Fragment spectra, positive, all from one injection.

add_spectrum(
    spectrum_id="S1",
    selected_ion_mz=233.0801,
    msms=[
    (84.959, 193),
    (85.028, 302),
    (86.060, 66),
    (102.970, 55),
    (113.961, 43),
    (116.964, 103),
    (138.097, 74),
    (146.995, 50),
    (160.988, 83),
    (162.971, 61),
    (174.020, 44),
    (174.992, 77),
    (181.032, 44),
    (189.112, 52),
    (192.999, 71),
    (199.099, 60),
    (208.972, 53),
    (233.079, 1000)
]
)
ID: Best ion formula, uncertain: C11H14NaO4+. Another ion of the same compound would help confirm this. Retention 131 s.

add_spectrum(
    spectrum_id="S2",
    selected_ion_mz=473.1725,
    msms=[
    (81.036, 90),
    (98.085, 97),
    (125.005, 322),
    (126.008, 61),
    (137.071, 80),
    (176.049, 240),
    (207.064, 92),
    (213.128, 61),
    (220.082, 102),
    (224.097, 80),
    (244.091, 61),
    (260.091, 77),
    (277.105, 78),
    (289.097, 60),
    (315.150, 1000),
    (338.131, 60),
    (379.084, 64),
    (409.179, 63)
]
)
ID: Fragment formulas: 315.150 C21H19N2O+, 220.082 C8H14NO6+, 213.128 C15H17O+, 137.071 C7H9N2O+. Best ion formula, uncertain: C27H25N2O6+. Retention 142 s.

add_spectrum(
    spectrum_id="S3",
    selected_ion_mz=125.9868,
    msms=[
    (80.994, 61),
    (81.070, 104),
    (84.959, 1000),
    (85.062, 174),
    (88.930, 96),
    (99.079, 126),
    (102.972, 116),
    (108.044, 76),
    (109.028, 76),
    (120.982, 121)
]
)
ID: Probably not a sample metabolite as such: calcium adduct ion, CaC3H4NO2+. Retention 137 s.

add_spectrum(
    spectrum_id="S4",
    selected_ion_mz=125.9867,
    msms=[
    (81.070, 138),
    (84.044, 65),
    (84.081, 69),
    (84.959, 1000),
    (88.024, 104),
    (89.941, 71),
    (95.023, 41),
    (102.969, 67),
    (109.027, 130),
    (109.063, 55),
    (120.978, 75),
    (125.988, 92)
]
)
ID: Reads as inorganic or metal-containing ion. Retention 129 s.

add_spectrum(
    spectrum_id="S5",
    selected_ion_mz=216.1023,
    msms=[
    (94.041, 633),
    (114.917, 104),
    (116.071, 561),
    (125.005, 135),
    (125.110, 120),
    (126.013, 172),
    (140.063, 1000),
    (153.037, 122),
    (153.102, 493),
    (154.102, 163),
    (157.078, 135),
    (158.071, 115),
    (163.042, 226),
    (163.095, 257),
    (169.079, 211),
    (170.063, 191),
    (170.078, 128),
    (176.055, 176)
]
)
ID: The ion is C13H14NO2+. Retention 141 s.

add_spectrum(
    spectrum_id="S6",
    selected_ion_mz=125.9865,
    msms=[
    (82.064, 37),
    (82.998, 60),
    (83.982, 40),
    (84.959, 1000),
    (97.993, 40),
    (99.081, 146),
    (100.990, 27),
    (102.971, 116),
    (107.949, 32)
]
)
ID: Reads as inorganic or metal-containing ion. Retention 135 s.

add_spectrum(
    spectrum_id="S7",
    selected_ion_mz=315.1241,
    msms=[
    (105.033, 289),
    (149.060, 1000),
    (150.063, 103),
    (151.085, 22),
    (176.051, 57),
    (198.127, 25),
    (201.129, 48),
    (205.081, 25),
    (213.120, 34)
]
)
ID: [M+H]+ of C18H18O5, probably Diethylene glycol dibenzoate, O=C(OCCOCCOC(=O)c1ccccc1)c1ccccc1. A better scan would help confirm this. Retention 139 s.
Candidates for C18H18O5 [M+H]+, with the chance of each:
  Diethylene glycol dibenzoate, O=C(OCCOCCOC(=O)c1ccccc1)c1ccccc1, p=0.87
  something else, p=0.13

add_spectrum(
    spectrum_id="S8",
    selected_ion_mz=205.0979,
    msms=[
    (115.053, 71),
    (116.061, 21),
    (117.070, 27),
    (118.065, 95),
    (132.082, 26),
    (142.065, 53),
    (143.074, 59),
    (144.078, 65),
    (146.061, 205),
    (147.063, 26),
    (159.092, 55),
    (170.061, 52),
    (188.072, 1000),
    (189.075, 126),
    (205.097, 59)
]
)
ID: The ion is C11H13N2O2+. A better scan would help confirm this. Retention 142 s.

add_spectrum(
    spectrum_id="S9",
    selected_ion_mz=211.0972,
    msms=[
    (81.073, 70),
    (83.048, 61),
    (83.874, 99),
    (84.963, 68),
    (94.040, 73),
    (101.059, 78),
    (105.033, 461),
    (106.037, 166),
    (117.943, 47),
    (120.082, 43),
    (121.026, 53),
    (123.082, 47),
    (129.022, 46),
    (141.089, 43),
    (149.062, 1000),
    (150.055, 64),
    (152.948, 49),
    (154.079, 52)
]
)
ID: The ion is C11H15O4+. A better scan would help confirm this. Some main peaks are unassigned, so the spectrum may be mixed. Retention 140 s.

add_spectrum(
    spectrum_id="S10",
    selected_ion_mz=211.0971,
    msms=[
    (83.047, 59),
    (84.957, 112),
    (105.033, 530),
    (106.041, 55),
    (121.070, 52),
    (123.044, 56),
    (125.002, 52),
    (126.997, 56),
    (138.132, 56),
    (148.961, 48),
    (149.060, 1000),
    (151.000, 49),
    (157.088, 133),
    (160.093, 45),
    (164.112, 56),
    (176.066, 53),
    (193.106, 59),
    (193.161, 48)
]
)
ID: Assigned ions: 149.060 C9H9O2+, 123.044 C7H7O2+. C11H15O4+; most likely C11H14O4 as [M+H]+. No structure assigned. Retention 139 s.
Candidates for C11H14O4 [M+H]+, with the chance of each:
  2-(2-Hydroxyethoxy)ethyl benzoate, O=C(OCCOCCO)c1ccccc1, p=0.15
  3-(2,3-dihydro-1,4-benzodioxin-6-yl)propane-1,1-diol, OC(O)CCc1ccc2c(c1)OCCO2, p=0.03
  something else, p=0.82

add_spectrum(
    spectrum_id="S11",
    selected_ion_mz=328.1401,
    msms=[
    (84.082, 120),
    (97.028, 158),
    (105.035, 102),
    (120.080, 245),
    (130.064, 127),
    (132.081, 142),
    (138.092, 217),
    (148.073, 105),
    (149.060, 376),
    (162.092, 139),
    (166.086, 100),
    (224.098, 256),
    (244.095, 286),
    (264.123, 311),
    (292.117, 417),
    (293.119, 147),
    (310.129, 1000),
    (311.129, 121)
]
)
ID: Peaks explained: 310.129 C15H20NO6+, 149.060 C9H9O2+. C15H22NO7+; most likely C15H21NO7 as [M+H]+. No structure assigned. Retention 135 s.
Candidates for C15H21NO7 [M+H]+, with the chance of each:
  O=CC(NC(Cc1ccccc1)C(=O)O)C(O)C(O)C(O)CO, p=0.14
  something else, p=0.86

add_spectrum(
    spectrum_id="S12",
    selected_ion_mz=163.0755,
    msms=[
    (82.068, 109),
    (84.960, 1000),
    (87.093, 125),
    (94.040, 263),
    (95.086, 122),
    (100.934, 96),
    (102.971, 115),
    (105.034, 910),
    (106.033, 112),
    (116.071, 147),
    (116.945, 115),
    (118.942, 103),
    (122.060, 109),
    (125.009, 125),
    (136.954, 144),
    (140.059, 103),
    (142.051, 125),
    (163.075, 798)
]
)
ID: Best ion formula, uncertain: C10H11O2+. May be an in-source fragment. Some main peaks are unassigned, so the spectrum may be mixed. Retention 127 s.

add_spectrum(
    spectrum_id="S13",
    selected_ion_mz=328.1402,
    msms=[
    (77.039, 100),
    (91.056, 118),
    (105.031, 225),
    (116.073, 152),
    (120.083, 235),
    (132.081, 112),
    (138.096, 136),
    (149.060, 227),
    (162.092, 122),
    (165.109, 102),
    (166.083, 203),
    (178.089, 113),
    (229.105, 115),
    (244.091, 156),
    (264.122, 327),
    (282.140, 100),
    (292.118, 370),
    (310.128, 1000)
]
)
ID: C15H22NO7+; most likely C15H21NO7 as [M+H]+. No structure assigned. Retention 137 s.
Candidates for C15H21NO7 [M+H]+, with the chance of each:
  O=CC(NC(Cc1ccccc1)C(=O)O)C(O)C(O)C(O)CO, p=0.14
  something else, p=0.86

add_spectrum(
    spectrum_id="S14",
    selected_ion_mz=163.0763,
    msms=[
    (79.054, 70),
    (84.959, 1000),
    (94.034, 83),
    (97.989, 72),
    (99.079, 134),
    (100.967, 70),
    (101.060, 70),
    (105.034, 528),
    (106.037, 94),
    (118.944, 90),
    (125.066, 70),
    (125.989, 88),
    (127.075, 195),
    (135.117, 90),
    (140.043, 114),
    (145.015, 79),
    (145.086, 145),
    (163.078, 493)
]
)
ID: The ion is C10H11O2+. A better scan would help confirm this. Retention 128 s.

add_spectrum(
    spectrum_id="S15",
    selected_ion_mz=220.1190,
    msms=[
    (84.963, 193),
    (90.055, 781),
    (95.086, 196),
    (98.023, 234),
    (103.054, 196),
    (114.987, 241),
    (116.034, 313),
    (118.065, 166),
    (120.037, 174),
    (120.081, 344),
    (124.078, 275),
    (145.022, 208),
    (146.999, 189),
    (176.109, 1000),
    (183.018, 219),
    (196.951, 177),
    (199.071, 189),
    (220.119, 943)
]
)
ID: Peaks explained: 120.081 C8H10N+, 116.034 C4H6NO3+, 90.055 C3H8NO2+. Best ion formula, uncertain: C9H18NO5+. Some main peaks are unassigned, so the spectrum may be mixed. Retention 136 s.

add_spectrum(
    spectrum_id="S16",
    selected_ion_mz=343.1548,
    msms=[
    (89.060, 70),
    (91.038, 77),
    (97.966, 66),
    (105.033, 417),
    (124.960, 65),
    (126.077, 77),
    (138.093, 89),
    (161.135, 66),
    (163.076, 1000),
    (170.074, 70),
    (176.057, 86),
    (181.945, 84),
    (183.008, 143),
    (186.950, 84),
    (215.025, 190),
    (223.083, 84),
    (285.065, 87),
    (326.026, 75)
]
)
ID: Peaks explained: 163.076 C10H11O2+, 105.033 C7H5O+. [M+H]+ of C20H22O5; probably Di(propylene glycol) dibenzoate, CC(COCC(C)OC(=O)c1ccccc1)OC(=O)c1ccccc1 or a near isomer. Class: Benzene and substituted derivatives. Retention 132 s.
Candidates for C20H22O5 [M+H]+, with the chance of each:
  Di(propylene glycol) dibenzoate, CC(COCC(C)OC(=O)c1ccccc1)OC(=O)c1ccccc1, p=0.45
  3-(3-benzoyloxypropoxy)propyl benzoate, O=C(OCCCOCCCOC(=O)c1ccccc1)c1ccccc1, p=0.08
  2-(2-benzoyloxypropoxy)propyl benzoate, CC(COC(=O)c1ccccc1)OCC(C)OC(=O)c1ccccc1, p=0.06
  3-(2-benzoyloxypropoxy)propyl benzoate, CC(COCCCOC(=O)c1ccccc1)OC(=O)c1ccccc1, p=0.03
  something else, p=0.38

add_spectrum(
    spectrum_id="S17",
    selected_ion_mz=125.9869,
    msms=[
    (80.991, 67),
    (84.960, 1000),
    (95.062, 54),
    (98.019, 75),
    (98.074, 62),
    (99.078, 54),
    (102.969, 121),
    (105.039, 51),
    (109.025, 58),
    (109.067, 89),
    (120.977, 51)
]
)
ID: Probably not a sample metabolite as such: calcium adduct ion, CaC3H4NO2+. Retention 131 s.

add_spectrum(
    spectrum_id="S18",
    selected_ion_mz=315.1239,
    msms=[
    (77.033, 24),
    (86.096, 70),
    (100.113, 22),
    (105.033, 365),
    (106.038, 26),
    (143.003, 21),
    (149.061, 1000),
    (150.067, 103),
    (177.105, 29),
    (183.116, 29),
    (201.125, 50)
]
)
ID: [M+H]+ of C18H18O5, probably Diethylene glycol dibenzoate, O=C(OCCOCCOC(=O)c1ccccc1)c1ccccc1. A better scan would help confirm this. Retention 140 s.
Candidates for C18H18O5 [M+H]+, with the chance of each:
  Diethylene glycol dibenzoate, O=C(OCCOCCOC(=O)c1ccccc1)c1ccccc1, p=0.87
  something else, p=0.13

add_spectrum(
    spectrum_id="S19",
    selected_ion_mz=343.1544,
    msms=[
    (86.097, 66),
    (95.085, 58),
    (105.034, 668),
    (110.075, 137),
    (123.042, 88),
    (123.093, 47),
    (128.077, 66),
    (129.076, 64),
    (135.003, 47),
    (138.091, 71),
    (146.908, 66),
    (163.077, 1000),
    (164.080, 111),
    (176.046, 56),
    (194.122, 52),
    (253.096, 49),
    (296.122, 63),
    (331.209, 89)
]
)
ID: Peaks explained: 105.034 C7H5O+, 95.085 C7H11+. The ion is C20H23O5+. Retention 130 s.

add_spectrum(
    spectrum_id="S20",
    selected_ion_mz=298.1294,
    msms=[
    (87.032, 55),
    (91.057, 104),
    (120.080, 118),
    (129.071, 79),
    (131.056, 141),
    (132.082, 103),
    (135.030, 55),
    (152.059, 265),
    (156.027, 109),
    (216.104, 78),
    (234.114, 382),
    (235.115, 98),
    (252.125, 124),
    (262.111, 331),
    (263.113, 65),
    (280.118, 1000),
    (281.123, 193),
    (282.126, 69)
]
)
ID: The ion is C14H20NO6+. A better scan would help confirm this. Retention 131 s.

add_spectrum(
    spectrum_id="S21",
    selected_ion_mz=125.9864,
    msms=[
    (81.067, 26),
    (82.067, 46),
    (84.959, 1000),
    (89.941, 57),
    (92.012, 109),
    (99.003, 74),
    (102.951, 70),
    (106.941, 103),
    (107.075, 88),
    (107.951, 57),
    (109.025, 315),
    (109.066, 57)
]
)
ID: Reads as inorganic or metal-containing ion. Retention 134 s.

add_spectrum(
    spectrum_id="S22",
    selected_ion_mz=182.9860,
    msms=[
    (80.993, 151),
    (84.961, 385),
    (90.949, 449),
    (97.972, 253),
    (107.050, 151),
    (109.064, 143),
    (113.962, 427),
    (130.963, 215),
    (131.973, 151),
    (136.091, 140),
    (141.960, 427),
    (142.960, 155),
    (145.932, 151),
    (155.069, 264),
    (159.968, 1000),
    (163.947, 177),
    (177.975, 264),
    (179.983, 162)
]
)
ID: Reads as inorganic or metal-containing ion. Retention 131 s.

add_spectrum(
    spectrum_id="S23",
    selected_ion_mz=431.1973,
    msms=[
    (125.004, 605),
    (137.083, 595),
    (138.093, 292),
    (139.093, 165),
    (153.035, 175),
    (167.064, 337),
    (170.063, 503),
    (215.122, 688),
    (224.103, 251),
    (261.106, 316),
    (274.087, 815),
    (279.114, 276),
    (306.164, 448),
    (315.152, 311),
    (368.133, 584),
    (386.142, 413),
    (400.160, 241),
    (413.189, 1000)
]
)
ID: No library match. No confident formula. Retention 142 s.

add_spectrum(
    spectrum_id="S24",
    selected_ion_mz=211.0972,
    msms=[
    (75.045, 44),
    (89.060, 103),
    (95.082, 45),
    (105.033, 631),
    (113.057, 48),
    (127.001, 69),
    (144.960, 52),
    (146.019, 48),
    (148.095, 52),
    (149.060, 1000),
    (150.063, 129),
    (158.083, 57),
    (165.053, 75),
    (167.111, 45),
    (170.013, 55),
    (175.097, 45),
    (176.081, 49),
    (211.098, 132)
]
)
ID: [M+H]+ of C11H14O4, probably 2-(2-Hydroxyethoxy)ethyl benzoate, O=C(OCCOCCO)c1ccccc1. Class: Benzene and substituted derivatives. A better scan would help confirm this. Retention 138 s.
Candidates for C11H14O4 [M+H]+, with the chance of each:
  2-(2-Hydroxyethoxy)ethyl benzoate, O=C(OCCOCCO)c1ccccc1, p=0.77
  something else, p=0.23

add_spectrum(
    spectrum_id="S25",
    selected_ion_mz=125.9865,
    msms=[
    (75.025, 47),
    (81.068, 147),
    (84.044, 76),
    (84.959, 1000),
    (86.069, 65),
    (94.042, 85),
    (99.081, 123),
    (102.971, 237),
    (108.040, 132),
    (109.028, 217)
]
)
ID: Probably not a sample metabolite as such: calcium adduct ion, CaC3H4NO2+. Retention 136 s.

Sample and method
Sample origin: Homo sapiens
Acquired on: maXis
This injection: recent antibiotic use: Never; extract: ethanol extraction; material: stool; clinical group: rotavirus vaccine responder
Dataset: CMI - UVA Fecal Metabolomics 10.11.2018
